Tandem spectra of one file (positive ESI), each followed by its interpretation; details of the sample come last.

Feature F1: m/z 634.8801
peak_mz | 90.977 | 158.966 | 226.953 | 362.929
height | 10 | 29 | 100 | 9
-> Reads as inorganic or metal-containing ion. RT = 11.4 min

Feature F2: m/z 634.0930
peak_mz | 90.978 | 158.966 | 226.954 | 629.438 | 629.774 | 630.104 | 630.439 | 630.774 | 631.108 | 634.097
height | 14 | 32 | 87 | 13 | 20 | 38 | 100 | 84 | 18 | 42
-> Reads as inorganic or metal-containing ion. RT = 10.8 min

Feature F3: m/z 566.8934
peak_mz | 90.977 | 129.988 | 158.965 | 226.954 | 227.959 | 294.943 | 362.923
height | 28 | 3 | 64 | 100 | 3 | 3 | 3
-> Reads as inorganic or metal-containing ion. RT = 11.1 min

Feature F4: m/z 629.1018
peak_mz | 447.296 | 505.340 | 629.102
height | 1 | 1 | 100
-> Reads as inorganic or metal-containing ion. A better scan would help confirm this. RT = 10.7 min

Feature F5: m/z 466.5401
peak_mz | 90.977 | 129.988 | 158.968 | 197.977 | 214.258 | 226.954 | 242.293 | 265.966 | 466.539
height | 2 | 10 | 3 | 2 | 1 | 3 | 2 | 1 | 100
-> Reads as inorganic or metal-containing ion. RT = 11.3 min

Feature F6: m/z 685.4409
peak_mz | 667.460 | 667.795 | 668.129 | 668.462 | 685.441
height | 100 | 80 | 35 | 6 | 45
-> Best ion formula, uncertain: C42H63NaO4P+. This ion alone may not settle the call. Some main peaks are unassigned, so the spectrum may be mixed. RT = 11.4 min

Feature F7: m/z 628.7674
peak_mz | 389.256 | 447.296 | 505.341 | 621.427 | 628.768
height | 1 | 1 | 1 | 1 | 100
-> Reads as inorganic or metal-containing ion. A better scan would help confirm this. RT = 10.6 min

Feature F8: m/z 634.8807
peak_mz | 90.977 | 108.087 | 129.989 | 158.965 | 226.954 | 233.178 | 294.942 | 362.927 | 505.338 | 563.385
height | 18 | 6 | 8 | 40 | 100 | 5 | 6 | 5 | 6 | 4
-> Reads as inorganic or metal-containing ion. RT = 11.1 min

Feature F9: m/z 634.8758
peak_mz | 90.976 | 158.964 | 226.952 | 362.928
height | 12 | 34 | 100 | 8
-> Reads as inorganic or metal-containing ion. RT = 12.0 min

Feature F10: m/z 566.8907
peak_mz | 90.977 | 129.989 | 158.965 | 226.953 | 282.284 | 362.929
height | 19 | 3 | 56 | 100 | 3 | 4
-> Reads as inorganic or metal-containing ion. RT = 11.7 min

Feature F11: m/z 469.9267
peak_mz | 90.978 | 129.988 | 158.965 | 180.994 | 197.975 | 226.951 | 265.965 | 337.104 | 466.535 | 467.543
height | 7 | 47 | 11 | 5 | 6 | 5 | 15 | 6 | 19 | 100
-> Reads as inorganic or metal-containing ion. RT = 11.4 min

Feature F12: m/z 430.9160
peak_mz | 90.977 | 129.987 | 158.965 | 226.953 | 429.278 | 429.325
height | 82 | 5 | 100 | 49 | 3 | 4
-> Reads as inorganic or metal-containing ion. RT = 11.7 min

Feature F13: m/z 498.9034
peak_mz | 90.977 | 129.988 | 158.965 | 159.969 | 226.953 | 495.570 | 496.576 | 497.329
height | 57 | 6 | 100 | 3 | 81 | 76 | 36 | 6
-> Reads as inorganic or metal-containing ion. RT = 11.7 min

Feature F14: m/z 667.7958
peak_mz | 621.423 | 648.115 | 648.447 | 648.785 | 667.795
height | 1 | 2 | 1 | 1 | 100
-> Reads as inorganic or metal-containing ion. A better scan would help confirm this. RT = 11.2 min

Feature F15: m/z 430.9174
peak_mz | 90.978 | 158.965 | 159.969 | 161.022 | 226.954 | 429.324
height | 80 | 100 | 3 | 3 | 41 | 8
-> Probably not a sample metabolite as such: salt cluster ion, C6H6O12Na7+. RT = 11.1 min

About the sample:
Sample origin: Homo sapiens
MS platform: impact
Method: C18 RP-UHPLC, positive mode, Bruker Maxis Impact
Material: Stool
Study: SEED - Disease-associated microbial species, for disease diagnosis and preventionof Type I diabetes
